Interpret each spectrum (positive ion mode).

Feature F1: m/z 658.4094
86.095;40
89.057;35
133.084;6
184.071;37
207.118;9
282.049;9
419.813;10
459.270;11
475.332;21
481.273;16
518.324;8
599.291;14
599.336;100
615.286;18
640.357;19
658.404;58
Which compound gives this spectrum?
Best ion formula, uncertain: C32H62NNaO9P+. This ion alone may not settle the call. Retention 223 s.

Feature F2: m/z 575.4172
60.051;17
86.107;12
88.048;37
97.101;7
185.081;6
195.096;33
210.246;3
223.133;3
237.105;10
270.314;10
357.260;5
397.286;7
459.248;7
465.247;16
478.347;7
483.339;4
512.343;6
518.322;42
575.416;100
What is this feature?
Best ion formula, uncertain: C29H60NaO9+. This ion alone may not settle the call. Retention 214 s.

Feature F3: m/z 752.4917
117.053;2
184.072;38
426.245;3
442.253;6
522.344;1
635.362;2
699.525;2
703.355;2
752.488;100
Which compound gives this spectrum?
A weak lead: PS O-35:6, C41H70NO9P, [M+H]+. (p = 0.69). Retention 215 s.
Assigned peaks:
752.488: C41H71NO9P+ (precursor)
184.072: C5H15NO4P+

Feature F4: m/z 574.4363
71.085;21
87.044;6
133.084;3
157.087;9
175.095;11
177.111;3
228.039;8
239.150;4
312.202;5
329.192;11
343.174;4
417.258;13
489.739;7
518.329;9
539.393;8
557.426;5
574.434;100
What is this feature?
Neutral losses: H2O + NH3 to 539.393. By mass alone: 87.044 C4H7O2+, 71.085 C5H11+. No formula scored well. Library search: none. Retention 217 s.

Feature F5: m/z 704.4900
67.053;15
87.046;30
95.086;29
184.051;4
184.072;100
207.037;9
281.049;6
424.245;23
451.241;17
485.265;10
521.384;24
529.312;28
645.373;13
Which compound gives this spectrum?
Likely formula C37H70NO9P ([M+H]+, ion C37H71NO9P+). (p = 0.74). Retention 221 s.
Assigned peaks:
529.312: C27H48NO7P+•
521.384: C31H53O6+
424.245: C19H39NO7P+
184.072: C5H15NO4P+
95.086: C7H11+
67.053: C5H7+

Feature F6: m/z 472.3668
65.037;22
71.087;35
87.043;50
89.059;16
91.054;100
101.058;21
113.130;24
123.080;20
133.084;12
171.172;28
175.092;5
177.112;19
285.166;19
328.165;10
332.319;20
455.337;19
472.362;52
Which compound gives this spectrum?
Best ion formula, uncertain: C26H50NO6+. A better scan would help confirm this. (p = 0.72). Retention 217 s.
Assigned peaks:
472.362: C26H50NO6+ (precursor)
455.337: C26H47O6+ loss of NH3
123.080: C8H11O+
91.054: C7H7+
87.043: C4H7O2+

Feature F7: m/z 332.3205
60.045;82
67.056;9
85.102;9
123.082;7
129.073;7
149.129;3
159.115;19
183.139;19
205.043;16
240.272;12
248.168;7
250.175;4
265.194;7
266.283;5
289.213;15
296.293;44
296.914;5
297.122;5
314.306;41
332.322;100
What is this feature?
Neutral losses: H2O to 314.306. By mass alone: 85.102 C6H13+. Candidate ion formulas, none certain: C19H42NO3+ 0.27. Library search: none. Retention 212 s.

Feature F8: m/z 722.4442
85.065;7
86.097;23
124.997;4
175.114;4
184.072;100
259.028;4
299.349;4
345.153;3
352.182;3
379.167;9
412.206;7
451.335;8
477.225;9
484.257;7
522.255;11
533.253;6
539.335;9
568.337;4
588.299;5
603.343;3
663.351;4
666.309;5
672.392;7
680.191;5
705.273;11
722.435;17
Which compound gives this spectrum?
A weak lead: PS 33:5, C39H66NO10P, [M+H-H2O]+. (p = 0.57). Retention 209 s.
Assigned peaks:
722.435: C39H65NO9P+ (precursor)
477.225: C22H38O9P+
451.335: C27H48O3P+
412.206: C17H35NO8P+
184.072: C5H15NO4P+
86.097: C5H12N+
85.065: C5H9O+

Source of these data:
Instrument: 6560 Q-TOF LC/MS
Preparation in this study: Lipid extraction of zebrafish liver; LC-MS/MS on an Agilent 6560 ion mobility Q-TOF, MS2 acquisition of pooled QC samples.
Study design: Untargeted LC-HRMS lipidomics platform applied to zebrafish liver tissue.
Run type: pooled QC
Dataset: Lipidomics of zebrafish liver tissues
